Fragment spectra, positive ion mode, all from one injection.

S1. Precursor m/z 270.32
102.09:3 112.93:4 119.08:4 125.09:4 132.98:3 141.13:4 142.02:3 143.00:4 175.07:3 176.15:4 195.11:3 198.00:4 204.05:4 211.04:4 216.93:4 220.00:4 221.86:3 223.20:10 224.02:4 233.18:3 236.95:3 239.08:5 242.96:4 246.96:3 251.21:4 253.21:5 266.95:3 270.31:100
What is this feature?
Tentative composition C18H40N+. This scan alone may not settle the call. Retention 7.1 min.

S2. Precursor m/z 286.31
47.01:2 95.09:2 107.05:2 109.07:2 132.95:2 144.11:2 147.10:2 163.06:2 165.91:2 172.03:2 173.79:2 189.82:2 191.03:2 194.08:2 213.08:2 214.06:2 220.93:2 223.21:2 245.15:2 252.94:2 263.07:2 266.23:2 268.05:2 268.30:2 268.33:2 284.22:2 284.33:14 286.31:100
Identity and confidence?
Tentative composition C18H40NO+. This scan alone may not settle the call. Retention 7.1 min.

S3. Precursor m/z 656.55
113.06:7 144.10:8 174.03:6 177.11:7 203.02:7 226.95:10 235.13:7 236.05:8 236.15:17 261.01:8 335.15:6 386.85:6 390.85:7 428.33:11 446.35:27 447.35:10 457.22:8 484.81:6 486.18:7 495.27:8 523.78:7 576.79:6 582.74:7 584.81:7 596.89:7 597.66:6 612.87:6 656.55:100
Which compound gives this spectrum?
Tentative composition C38H74NO7+. Retention 7.2 min.

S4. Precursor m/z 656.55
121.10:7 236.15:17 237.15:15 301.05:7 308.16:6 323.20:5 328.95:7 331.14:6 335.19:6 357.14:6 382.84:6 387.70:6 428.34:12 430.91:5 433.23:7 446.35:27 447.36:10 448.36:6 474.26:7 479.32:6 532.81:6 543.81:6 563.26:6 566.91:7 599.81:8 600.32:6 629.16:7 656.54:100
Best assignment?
Tentative composition C38H74NO7+. Retention 7.8 min.

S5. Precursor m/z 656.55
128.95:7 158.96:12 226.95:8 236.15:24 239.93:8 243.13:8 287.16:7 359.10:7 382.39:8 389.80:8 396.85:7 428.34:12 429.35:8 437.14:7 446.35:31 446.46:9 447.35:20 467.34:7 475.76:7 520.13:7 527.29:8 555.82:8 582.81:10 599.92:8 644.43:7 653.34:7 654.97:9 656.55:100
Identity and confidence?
Tentative composition C38H74NO7+. Retention 8.3 min.

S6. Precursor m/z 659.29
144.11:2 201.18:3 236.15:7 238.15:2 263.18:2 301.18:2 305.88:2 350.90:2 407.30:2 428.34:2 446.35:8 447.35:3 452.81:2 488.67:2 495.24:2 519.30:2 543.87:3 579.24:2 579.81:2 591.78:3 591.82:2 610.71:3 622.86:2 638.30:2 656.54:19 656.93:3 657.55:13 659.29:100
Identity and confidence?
Tentative composition C33H50NaO8P2+. Another ion of the same compound would help confirm this. Retention 8.5 min.

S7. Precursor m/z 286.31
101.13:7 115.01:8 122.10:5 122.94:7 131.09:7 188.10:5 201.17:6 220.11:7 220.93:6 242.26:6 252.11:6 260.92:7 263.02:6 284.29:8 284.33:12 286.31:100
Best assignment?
Tentative composition C18H40NO+. This scan alone may not settle the call. Retention 8.7 min.

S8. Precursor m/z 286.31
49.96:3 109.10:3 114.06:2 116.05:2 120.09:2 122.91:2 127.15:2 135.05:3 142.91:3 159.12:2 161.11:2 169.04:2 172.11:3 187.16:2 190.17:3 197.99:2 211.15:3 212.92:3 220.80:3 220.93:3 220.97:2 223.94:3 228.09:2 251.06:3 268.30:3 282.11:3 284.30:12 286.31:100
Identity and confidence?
Tentative composition C18H40NO+. Retention 8.7 min.

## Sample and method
Organism or sample type: Cyanobacteria
Instrument: maXis
Preparation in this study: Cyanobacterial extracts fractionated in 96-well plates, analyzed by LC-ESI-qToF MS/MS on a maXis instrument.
Sample: method: LC-ESI-qToF MS/MS, maXis
Title: Cyanobacteria
MassIVE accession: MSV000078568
